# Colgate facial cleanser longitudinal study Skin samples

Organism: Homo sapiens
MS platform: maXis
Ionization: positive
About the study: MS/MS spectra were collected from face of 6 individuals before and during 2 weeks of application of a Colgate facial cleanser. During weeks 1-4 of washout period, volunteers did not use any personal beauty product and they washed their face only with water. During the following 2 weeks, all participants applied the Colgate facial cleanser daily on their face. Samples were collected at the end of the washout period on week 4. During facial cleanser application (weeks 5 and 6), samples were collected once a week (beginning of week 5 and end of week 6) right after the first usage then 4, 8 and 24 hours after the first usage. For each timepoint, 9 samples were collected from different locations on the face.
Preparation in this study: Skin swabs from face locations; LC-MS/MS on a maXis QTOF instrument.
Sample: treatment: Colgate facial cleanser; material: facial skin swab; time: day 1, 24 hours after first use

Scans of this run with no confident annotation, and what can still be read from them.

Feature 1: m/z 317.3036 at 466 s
++++ above 50% of base peak: 107.0700 [C4H11O3+]
+++ 15-50%: 317.3000
++ 4-15%: 89.0590	108.0730	111.1147	211.2473
+ below 4%: 97.0986	211.2027	85.0980	155.1743	255.2640
ID: Tentative composition C19H41O3+. This scan alone may not settle the call. (p = 0.87).
Possible structures for C19H40O3 [M+H]+ (probability): 2-methoxy-3-pentadecoxypropan-1-ol, CCCCCCCCCCCCCCCOCC(CO)OC 0.12; 2-(2-pentadecoxyethoxy)ethanol, CCCCCCCCCCCCCCCOCCOCCO 0.06; 3-(7-butylundecoxy)-2-methoxypropan-1-ol, CCCCC(CCCC)CCCCCCOCC(CO)OC 0.04; none of these 0.78

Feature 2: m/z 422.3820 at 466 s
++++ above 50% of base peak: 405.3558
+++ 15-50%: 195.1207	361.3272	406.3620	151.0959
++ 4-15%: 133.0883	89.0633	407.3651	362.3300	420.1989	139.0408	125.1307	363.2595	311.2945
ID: Tentative composition C23H52NO5+. This scan alone may not settle the call.

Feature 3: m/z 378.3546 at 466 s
++++ above 50% of base peak: 361.3278 [C21H45O4+]	151.0951 [C6H15O4+]
+++ 15-50%: 362.3337	317.3009	133.0854
++ 4-15%: 152.0969	107.0691 [C4H11O3+]	89.0544	318.3058	252.1840	202.0430	339.1895	127.1471 [C9H19+]	179.1067
ID: C21H48NO4+; most likely C21H44O4 as [M+NH4]+. No structure assigned. This scan alone may not settle the call. (p = 0.90).
Possible structures for C21H44O4 [M+NH4]+ (probability): 2-[2-(2-pentadecoxyethoxy)ethoxy]ethanol, CCCCCCCCCCCCCCCOCCOCCOCCO 0.30; none of these 0.70

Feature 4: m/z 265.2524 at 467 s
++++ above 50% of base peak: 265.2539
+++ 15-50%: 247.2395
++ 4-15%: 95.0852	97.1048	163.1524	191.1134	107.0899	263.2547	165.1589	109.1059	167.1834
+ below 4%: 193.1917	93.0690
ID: C18H33O+; most likely C18H32O as [M+H]+. No structure assigned.

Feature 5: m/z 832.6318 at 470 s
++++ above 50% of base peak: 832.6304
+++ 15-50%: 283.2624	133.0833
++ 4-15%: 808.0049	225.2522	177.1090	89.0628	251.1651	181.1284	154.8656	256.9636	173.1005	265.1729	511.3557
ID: Tentative composition C42H90NO14+. This scan alone may not settle the call.

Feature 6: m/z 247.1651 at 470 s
++++ above 50% of base peak: 124.0871 [C6H10N3+]	247.1656 [C12H19N6+ precursor]
++ 4-15%: 206.1414 [C10H16N5+]	169.1035	136.0819	125.0914	206.0494
ID: Tentative composition C12H19N6+. This scan alone may not settle the call. (p = 0.80)

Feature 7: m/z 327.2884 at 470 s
++++ above 50% of base peak: 265.2533 [C18H33O+]
+++ 15-50%: 299.2580 [C18H35O3+]	247.2402 [C18H31+]	327.2910 [C20H39O3+ precursor]	165.1646 [C12H21+]	281.2584	97.0987	199.1689 [C12H23O2+]	207.1408	325.2534
++ 4-15%: 163.0378	284.2682	131.0819	283.2578
ID: A weak lead: FA 18:1 ester of ethylene glycol, C20H38O3, [M+H]+. (p = 0.56)

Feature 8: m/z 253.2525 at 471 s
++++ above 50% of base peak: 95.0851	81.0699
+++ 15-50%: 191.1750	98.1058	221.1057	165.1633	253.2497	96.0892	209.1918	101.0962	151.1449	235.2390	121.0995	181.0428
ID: C17H33O+; most likely C17H32O as [M+H]+. No structure assigned.

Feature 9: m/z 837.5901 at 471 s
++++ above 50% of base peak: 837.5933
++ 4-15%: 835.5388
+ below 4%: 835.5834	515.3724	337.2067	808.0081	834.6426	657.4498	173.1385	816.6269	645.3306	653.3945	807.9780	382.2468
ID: Tentative composition C42H86NaO14+. Another ion of the same compound would help confirm this.

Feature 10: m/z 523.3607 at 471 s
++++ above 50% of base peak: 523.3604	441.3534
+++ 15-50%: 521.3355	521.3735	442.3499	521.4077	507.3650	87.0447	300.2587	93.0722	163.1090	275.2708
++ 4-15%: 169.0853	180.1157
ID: Composition C28H52NaO7+; not identified further. This scan alone may not settle the call.

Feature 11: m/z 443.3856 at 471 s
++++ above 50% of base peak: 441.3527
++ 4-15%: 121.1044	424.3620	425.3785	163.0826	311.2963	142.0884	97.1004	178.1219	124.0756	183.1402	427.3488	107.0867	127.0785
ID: Composition C30H51O2+; not identified further. This scan alone may not settle the call. Some main peaks are unassigned, so the spectrum may be mixed.

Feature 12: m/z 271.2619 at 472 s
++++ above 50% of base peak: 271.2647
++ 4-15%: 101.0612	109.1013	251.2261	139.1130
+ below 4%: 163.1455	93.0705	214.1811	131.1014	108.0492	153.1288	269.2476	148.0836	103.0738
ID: C17H35O2+; most likely C17H34O2 as [M+H]+. No structure assigned.

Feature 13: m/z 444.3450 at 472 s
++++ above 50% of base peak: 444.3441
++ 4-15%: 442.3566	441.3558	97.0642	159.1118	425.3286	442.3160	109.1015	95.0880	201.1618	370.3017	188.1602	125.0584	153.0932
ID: Tentative composition C28H46NO3+. This scan alone may not settle the call.

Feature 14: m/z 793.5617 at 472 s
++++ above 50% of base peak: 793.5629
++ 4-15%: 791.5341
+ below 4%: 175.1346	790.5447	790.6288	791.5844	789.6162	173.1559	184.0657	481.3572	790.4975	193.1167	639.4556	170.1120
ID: Tentative composition C40H82NaO13+. Another ion of the same compound would help confirm this.

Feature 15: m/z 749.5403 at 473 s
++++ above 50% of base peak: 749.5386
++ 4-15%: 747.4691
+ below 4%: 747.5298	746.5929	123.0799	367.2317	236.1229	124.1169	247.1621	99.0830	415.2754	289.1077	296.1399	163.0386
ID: Tentative composition C38H78NaO12+. Another ion of the same compound would help confirm this.
